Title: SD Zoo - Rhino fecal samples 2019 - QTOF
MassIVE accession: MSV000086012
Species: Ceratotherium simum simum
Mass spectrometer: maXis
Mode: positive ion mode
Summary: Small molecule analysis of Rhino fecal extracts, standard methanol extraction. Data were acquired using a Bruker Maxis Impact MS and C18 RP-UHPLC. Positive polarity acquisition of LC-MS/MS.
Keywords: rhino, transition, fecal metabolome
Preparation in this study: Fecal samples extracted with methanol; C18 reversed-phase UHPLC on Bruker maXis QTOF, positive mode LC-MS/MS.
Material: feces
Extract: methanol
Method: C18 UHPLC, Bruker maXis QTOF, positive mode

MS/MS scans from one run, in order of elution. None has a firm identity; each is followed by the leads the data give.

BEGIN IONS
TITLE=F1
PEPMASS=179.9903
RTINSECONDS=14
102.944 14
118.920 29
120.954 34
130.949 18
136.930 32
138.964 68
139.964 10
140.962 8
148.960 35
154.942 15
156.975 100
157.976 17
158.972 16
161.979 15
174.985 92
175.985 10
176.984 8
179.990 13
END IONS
Reads as inorganic or metal-containing ion.

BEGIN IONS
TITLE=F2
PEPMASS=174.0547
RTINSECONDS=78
84.959 7
90.904 9
128.049 100 C9H6N+
129.050 15
131.930 4
146.059 44 C9H8NO+
147.064 9
END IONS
Tentatively 2-quinolinecarboxylic acid, O=C(O)c1ccc2ccccc2n1 (C10H7NO2, [M+H]+).
Ranked candidates for C10H7NO2 [M+H]+: 2-quinolinecarboxylic acid, O=C(O)c1ccc2ccccc2n1 (64%); other (36%)

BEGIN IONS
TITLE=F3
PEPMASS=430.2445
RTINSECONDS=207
81.071 9 C6H9+
84.082 5 C5H10N+ tetrahydropyridinium (piperidine type)
99.044 10 C5H7O2+
102.091 8 C5H12NO+
115.039 21 C5H7O3+ (piece *C(=O)CCC(=O)OC)
123.118 18 C9H15+
159.065 40 C7H11O4+ (piece *CCOC(=O)CCC(=O)OC)
216.122 100 C10H18NO4+
217.123 9
242.140 8 C12H20NO4+
251.100 3
287.118 3
329.870 3
END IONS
[M+H]+ of C21H35NO8, probably COC(=O)CCC(=O)OCCN1C(C)(C)CC(OC(=O)CCC(=O)OC)CC1(C)C. Class: Carboxylic acids and derivatives.
Ranked candidates for C21H35NO8 [M+H]+: COC(=O)CCC(=O)OCCN1C(C)(C)CC(OC(=O)CCC(=O)OC)CC1(C)C (78%); other (22%)

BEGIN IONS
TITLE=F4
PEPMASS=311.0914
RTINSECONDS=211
107.050 18 C7H7O+
145.064 6 C10H9O+
147.044 8 C9H7O2+
191.083 8
194.073 6
209.092 5
211.078 9
219.081 26 C16H11O+
221.093 6
231.080 6 C17H11O+
237.090 23 C16H13O2+
247.076 100 C17H11O2+
248.080 16
249.085 6
265.083 22
266.086 8
275.066 7
311.094 8 C18H15O5+ precursor
END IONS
Likely formula C18H14O5 ([M+H]+, ion C18H15O5+).

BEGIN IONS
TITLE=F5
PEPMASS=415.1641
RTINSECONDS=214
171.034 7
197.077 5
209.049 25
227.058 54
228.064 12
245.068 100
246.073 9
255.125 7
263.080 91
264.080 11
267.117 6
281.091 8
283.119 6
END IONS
Ranked ion formulas (unconfirmed): C17H27N4O6S+, score 0.09.

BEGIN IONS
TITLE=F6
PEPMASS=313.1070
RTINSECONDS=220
107.049 9 C7H7O+
173.060 15 C11H9O2+
179.085 11 C14H11+
197.096 11 C14H13O+
207.080 20 C15H11O+
210.067 14
211.074 8 C14H11O2+
221.096 44 C16H13O+
222.100 8
225.091 51 C15H13O2+
226.094 9
249.091 66 C17H13O2+
250.096 12
253.086 12 C16H13O3+
267.101 100 C17H15O3+
268.105 18
277.085 19 C18H13O3+
295.096 24 C18H15O4+
END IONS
Likely formula C18H16O5 ([M+H]+, ion C18H17O5+).

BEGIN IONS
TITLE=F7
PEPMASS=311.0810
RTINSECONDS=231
92.050 14 C6H6N+ (piece *c1ccc(N)cc1)
108.044 39 C6H6NO+
109.047 3
127.050 4 C5H7N2O2+
141.054 4
154.061 12 C6H8N3O2+ (piece *Nc1cc(OC)nc(OC)n1)
155.069 7
156.011 35 C6H6NO2S+ (piece *S(=O)(=O)c1ccc(N)cc1)
156.077 100 C6H10N3O2+ (piece *Nc1cc(OC)nc(OC)n1)
157.015 2
157.049 2
157.080 7
173.058 9
218.023 9 C6H8N3O4S+ (piece *S(=O)(=O)Nc1cc(OC)nc(OC)n1)
230.079 4
245.104 10 C12H13N4O2+
311.081 14 C12H15N4O4S+ precursor
END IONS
[M+H]+ of C12H14N4O4S, probably Sulfadimethoxine, COc1cc(NS(=O)(=O)c2ccc(N)cc2)nc(OC)n1. Class: Benzene and substituted derivatives.
Ranked candidates for C12H14N4O4S [M+H]+: Sulfadimethoxine, COc1cc(NS(=O)(=O)c2ccc(N)cc2)nc(OC)n1 (79%); sulphamoprine, COc1cc(OC)nc(NS(=O)(=O)c2ccc(N)cc2)n1 (9%); Sulfadoxine, COc1ncnc(NS(=O)(=O)c2ccc(N)cc2)c1OC (5%); other (7%)

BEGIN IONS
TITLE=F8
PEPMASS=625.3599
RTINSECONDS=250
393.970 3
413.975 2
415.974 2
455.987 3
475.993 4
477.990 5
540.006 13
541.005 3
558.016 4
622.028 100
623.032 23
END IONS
Ion formula C34H49N4O7+; adduct and structure open. This scan alone may not settle the call. Much of the strong signal is not assigned to this ion.

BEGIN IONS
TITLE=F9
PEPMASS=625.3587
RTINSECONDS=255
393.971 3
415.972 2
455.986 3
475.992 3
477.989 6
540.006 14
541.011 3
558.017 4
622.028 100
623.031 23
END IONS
Ion formula C34H49N4O7+; adduct and structure open. This scan alone may not settle the call. Much of the strong signal is not assigned to this ion.

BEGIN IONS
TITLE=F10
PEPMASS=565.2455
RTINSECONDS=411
109.099 1
123.041 1
181.081 1
197.079 1
237.110 1
255.117 1
265.105 1
295.116 1
494.234 1 C32H32NO4+
506.229 2
507.241 1 C31H31N4O3+
522.263 1
523.276 1
536.208 1
537.204 1
537.255 3
538.250 1
565.245 100 C33H33N4O5+ precursor
END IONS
Tentative composition C33H33N4O5+. This scan alone may not settle the call.
Ranked candidates for C33H32N4O5 [M+H]+: C=CC1=C(C)c2nc1cc1[nH]c(cc3nc(cc4[nH]c([o+]2)c(C=C)c4C)C(C)=C3CCC(=O)O)c(CCC(=O)[O-])c1C (7%); C=CC1=C(C)C2=NC1=Cc1[nH]c(c(CCC(=O)O)c1C)C=C1N=C(C=C3N=C(O2)C(C=C)=C3C)C(C)=C1CCC(=O)O (4%); other (89%)

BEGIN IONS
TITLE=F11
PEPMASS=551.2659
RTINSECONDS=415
121.062 3
123.042 4
137.061 4
181.085 4
271.116 3
295.155 2
479.218 3
479.280 4 C31H35N4O+
517.329 2
521.258 3 C32H33N4O3+
522.228 20
523.237 12 C31H31N4O4+
524.233 3
524.277 3
525.279 3
549.328 3
549.373 2
551.265 100 C33H35N4O4+ precursor
END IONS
Tentative composition C33H35N4O4+. Class: Tetrapyrroles and derivatives. This scan alone may not settle the call.
Ranked candidates for C33H34N4O4 [M+H]+: CCCC1=C(C)c2cc3nc(cc4[nH]c(cc5[nH]c6c(c1n2)C(=O)OC(=O)c6c5C)C(CC)C4C)C(C(C)=O)=C3C (12%); CCC1=C(C)C2=NC1=CC1=NC3=C(C(=O)OC(=O)C3=C1C)C1=NC(=CC3=NC(=C2)C(CC)=C3C)C(C)C1CCCO (in silico) (3%); other (85%)

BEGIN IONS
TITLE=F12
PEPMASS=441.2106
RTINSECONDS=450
93.067 28
109.103 45
121.101 24 C9H13+
123.042 100
123.082 64
135.116 26 C10H15+
137.057 62
177.089 30
179.063 27
179.103 31 C9H16NaO2+
181.085 27
197.077 43
209.077 28
223.093 29
237.108 64
251.127 32 C14H19O4+
267.119 32
279.121 25 C13H20NaO5+
END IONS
Likely formula C20H34O9 ([M+Na]+, ion C20H34NaO9+). This scan alone may not settle the call.

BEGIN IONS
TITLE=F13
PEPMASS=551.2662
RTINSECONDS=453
123.042 2
251.125 1
422.245 3
454.237 2 C30H32NO3+
455.237 1
478.237 17 C32H32NO3+
479.240 6
480.245 2
481.269 2
491.244 3 C31H31N4O2+
492.250 2
495.277 2 C31H35N4O2+
509.256 3 C31H33N4O3+
523.272 8 C32H35N4O3+
525.249 2 C31H33N4O4+
533.254 2 C33H33N4O3+
535.250 2
551.266 100 C33H35N4O4+ precursor
END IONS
Tentative composition C33H35N4O4+. Class: Tetrapyrroles and derivatives.
Ranked candidates for C33H34N4O4 [M+H]+: C=Cc1c(C)c2cc3nc(c(C)c4nc(cc5[nH]c(cc1[nH]2)c(C)c5CC)C(C)=C4C(=O)O)C(CCC(=O)O)=C3C (14%); other (86%)

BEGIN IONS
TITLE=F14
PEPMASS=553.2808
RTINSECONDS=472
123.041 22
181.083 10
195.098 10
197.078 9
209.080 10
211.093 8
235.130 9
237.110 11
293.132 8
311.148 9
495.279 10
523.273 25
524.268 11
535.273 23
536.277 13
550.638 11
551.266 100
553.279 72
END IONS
Not annotated.

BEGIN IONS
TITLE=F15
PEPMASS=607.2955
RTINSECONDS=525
123.042 10
137.058 7
181.083 7
195.097 5
197.079 7
209.082 7
211.094 8
251.128 5
253.142 5 C14H21O4+
255.121 5
325.161 5
460.230 5 C32H30NO2+
461.228 5
547.270 31 C34H35N4O3+
548.275 9
549.284 6 C34H37N4O3+
605.432 6
607.292 100 C36H39N4O5+ precursor
END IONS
Tentative composition C36H39N4O5+. This scan alone may not settle the call.
